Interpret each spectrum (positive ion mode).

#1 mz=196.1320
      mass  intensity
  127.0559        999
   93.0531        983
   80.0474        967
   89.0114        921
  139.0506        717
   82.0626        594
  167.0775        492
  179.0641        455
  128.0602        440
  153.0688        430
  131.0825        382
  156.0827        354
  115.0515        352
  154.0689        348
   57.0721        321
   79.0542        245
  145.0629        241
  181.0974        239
Best ion formula, uncertain: C11H18NO2+. Some main peaks are unassigned, so the spectrum may be mixed. Observed at 1.9 min.

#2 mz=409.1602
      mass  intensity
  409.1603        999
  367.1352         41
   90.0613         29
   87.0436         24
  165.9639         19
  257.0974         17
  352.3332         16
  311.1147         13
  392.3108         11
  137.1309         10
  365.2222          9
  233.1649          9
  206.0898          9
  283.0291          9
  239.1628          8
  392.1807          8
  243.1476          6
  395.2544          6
Best ion formula, uncertain: C22H26NaO6+. A better scan would help confirm this. Observed at 1.9 min.

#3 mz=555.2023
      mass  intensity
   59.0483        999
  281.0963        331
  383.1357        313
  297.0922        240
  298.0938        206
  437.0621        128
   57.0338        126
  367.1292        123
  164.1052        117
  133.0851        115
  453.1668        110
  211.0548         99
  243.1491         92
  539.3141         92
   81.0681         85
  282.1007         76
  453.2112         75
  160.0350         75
Small ions: 59.0483 C3H7O+, 57.0338 C3H5O+. Formula: undetermined. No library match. Observed at 1.9 min.

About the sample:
Sample origin: Antarctic bacteria
Mass spectrometer: Agilent QTOF
This injection: medium: M2; treatment: sodium nitroprusside (SNP)
Title: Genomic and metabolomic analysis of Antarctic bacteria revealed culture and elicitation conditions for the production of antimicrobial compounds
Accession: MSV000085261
